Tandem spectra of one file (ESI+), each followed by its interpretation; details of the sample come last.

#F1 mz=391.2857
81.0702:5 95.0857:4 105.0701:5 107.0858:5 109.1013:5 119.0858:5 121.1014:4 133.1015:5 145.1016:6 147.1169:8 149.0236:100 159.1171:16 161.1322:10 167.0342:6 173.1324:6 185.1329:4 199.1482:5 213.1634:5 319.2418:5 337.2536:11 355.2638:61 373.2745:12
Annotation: [M+H]+ of C24H38O4; probably 12-Ketolithocholic acid, CC(CCC(=O)O)C1CCC2C3CCC4CC(O)CCC4(C)C3CC(=O)C12C or a near isomer. Likely class: Steroids and steroid derivatives. It comes off at 228 s.
Assigned peaks: 373.2745: C24H37O3+ (H2O lost) | 355.2638: C24H35O2+ (2 H2O lost) | 337.2536: C24H33O+ (3 H2O lost) | 319.2418: C24H31+ (H8O4 lost) | 213.1634: C16H21+ | 199.1482: C15H19+ | 173.1324: C13H17+ | 167.0342: C8H7O4+ | 161.1322: C12H17+ | 159.1171: C12H15+ | 149.0236: C8H5O3+ | 147.1169: C11H15+ | 145.1016: C11H13+ | 133.1015: C10H13+ | 119.0858: C9H11+ | 109.1013: C8H13+ | 107.0858: C8H11+ | 105.0701: C8H9+ | 95.0857: C7H11+ | 81.0702: C6H9+
Ranked candidates for C24H38O4 [M+H]+: 12-Ketolithocholic acid, CC(CCC(=O)O)C1CCC2C3CCC4CC(O)CCC4(C)C3CC(=O)C12C 29% | 3beta-Hydroxy-11-oxo-5beta-cholan-24-oic Acid, CC(CCC(=O)O)C1CCC2C3CCC4CC(O)CCC4(C)C3C(=O)CC12C 12% | 3alpha,7beta-Dihydroxy-5beta-chol-22-en-24-oic Acid, CC(C=CC(=O)O)C1CCC2C3C(O)CC4CC(O)CCC4(C)C3CCC12C 6% | 7beta-Hydroxy-12-oxo-5beta-cholan-24-oic Acid, CC(CCC(=O)O)C1CCC2C3C(O)CC4CCCCC4(C)C3CC(=O)C12C 5% | something else 48%

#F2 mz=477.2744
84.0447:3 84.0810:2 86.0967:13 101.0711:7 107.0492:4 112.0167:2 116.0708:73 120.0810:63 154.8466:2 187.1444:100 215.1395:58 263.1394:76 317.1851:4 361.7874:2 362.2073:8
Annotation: Low-mass fragments fit 120.0810 C8H10N+, 116.0708 C5H10NO2+, 101.0711 C4H9N2O+, 86.0967 C5H12N+. Tentative formulas, best first: C29H37N2O4+, score 0.08. It comes off at 139 s.

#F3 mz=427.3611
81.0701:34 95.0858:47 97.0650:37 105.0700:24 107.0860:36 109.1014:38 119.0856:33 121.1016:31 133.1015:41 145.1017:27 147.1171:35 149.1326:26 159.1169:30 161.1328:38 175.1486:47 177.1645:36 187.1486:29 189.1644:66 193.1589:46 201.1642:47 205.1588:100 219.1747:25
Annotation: Low-mass fragments fit 161.1328 C12H17+, 159.1169 C12H15+, 149.1326 C11H17+, 147.1171 C11H15+, 145.1017 C11H13+, 133.1015 C10H13+, 121.1016 C9H13+, 119.0856 C9H11+, 109.1014 C8H13+, 107.0860 C8H11+, 105.0700 C8H9+, 97.0650 C6H9O+, 95.0858 C7H11+, 81.0701 C6H9+. Tentative formulas, best first: C26H51O2S+, score 0.48. It comes off at 372 s.

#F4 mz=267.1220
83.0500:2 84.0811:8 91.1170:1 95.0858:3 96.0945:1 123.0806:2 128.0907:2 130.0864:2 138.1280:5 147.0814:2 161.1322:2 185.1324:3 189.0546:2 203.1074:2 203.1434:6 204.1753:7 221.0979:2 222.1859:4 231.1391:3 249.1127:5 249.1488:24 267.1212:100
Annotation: Low-mass fragments fit 161.1322 C12H17+, 130.0864 C6H12NO2+, 123.0806 C8H11O+, 95.0858 C7H11+, 84.0811 C5H10N+. It comes off at 162 s.

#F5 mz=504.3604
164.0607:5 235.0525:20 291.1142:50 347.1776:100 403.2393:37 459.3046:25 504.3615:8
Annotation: Tentative formulas, best first: C30H51NO3P+, score 0.11. It comes off at 473 s.

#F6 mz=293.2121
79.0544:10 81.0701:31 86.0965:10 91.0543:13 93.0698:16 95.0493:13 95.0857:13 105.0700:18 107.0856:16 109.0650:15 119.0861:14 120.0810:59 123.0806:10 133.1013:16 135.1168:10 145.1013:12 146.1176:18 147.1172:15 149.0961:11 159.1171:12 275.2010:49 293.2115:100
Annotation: Losses from the precursor: H2O to 275.2010. Low-mass fragments fit 159.1171 C12H15+, 149.0961 C10H13O+, 147.1172 C11H15+, 145.1013 C11H13+, 135.1168 C10H15+, 133.1013 C10H13+, 123.0806 C8H11O+, 119.0861 C9H11+, 109.0650 C7H9O+, 107.0856 C8H11+, 105.0700 C8H9+, 95.0857 C7H11+, 95.0493 C6H7O+, 93.0698 C7H9+, 91.0543 C7H7+, 86.0965 C5H12N+, 81.0701 C6H9+, 79.0544 C6H7+. It comes off at 154 s.

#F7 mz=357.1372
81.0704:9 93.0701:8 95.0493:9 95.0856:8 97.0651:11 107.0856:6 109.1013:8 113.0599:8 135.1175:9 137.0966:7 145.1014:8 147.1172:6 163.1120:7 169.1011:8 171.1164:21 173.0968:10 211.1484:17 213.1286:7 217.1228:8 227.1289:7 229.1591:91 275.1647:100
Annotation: Best ion formula, uncertain: C17H25O6S+. This ion alone may not settle the call. It comes off at 170 s.
Assigned peaks: 275.1647: C17H23O3+ (H2O3S lost) | 229.1591: C16H21O+ | 227.1289: C12H19O4+ | 217.1228: C14H17O2+ | 213.1286: C15H17O+ | 211.1484: C16H19+ | 173.0968: C12H13O+ | 171.1164: C13H15+ | 169.1011: C13H13+ | 163.1120: C11H15O+ | 147.1172: C11H15+ | 145.1014: C11H13+ | 137.0966: C9H13O+ | 135.1175: C10H15+ | 113.0599: C6H9O2+ | 109.1013: C8H13+ | 107.0856: C8H11+ | 97.0651: C6H9O+ | 95.0856: C7H11+ | 95.0493: C6H7O+ | 93.0701: C7H9+ | 81.0704: C6H9+

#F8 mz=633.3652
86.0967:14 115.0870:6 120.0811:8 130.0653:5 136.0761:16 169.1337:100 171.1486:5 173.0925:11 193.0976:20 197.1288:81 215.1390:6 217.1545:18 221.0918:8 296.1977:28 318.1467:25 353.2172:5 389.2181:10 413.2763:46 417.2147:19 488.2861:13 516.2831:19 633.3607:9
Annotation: Likely formula C31H48N6O8 ([M+H]+, ion C31H49N6O8+). It comes off at 136 s.
Assigned peaks: 633.3607: C31H49N6O8+ (precursor) | 516.2831: C26H38N5O6+ | 488.2861: C25H38N5O5+ | 417.2147: C21H29N4O5+ | 413.2763: C20H37N4O5+ | 353.2172: C16H33O8+ | 318.1467: C18H22O5+• | 296.1977: C15H26N3O3+ | 221.0918: C11H13N2O3+ | 217.1545: C10H21N2O3+ | 215.1390: C10H19N2O3+ | 197.1288: C10H17N2O2+ | 193.0976: C10H13N2O2+ | 173.0925: C7H13N2O3+ | 171.1486: C9H19N2O+ | 169.1337: C9H17N2O+ | 136.0761: C8H10NO+ | 130.0653: C9H8N+ | 120.0811: C8H10N+ | 115.0870: C5H11N2O+ | 86.0967: C5H12N+
Ranked candidates for C31H48N6O8 [M+H]+: CC(C)C(NC(=O)C(NC(=O)C(NC(=O)C1CCCN1C(=O)C(Cc1ccc(O)cc1)NC(=O)CN)C(C)C)C(C)C)C(=O)O (in silico) 22% | something else 78%

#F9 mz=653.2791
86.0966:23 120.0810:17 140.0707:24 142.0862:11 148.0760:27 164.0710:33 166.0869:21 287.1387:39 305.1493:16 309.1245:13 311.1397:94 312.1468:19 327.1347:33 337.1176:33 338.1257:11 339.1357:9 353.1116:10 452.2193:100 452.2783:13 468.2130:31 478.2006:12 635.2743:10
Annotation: Low-mass fragments fit 166.0869 C9H12NO2+, 142.0862 C7H12NO2+, 140.0707 C7H10NO2+, 120.0810 C8H10N+, 86.0966 C5H12N+. It comes off at 134 s.

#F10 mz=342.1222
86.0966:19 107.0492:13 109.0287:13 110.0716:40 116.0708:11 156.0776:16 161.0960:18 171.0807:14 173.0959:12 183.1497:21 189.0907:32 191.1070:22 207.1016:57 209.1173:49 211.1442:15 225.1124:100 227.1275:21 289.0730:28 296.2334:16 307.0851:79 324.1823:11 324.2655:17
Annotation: Best ion formula, uncertain: C12H24NO8S+. It comes off at 137 s.

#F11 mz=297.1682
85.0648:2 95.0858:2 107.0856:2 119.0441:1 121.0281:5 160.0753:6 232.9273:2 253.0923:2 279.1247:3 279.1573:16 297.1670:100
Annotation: Likely formula C14H26O5 ([M+Na]+, ion C14H26NaO5+). This ion alone may not settle the call. It comes off at 154 s.
Assigned peaks: 297.1670: C14H26NaO5+ (precursor) | 279.1573: C14H24NaO4+ (H2O lost) | 121.0281: C7H5O2+ | 107.0856: C8H11+ | 95.0858: C7H11+ | 85.0648: C5H9O+

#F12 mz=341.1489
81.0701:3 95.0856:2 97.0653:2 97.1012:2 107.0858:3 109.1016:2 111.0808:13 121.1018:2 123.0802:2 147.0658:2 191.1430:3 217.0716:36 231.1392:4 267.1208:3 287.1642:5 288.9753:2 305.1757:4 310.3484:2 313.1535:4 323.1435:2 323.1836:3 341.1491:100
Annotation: Likely formula C17H22N2O4 ([M+Na]+, ion C17H22N2NaO4+). This ion alone may not settle the call. It comes off at 164 s.
Assigned peaks: 341.1491: C17H22N2NaO4+ (precursor) | 313.1535: C16H22N2NaO3+ (CO lost) | 231.1392: C15H19O2+ | 217.0716: C10H12NNaO3+• | 191.1430: C13H19O+ | 147.0658: C6H11O4+ | 123.0802: C8H11O+ | 121.1018: C9H13+ | 111.0808: C7H11O+ | 109.1016: C8H13+ | 107.0858: C8H11+ | 97.1012: C7H13+ | 97.0653: C6H9O+ | 95.0856: C7H11+ | 81.0701: C6H9+

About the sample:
Source: Mus musculus
Acquired on: Q Exactive
Preparation in this study: Fecal extracts analysed by untargeted LC-MS/MS on a Q Exactive.
Material: feces
Treatment: BSH inactive (BSH-)
Medium: normal chow diet
Data set: BSH diet mouse fecal QE
Repository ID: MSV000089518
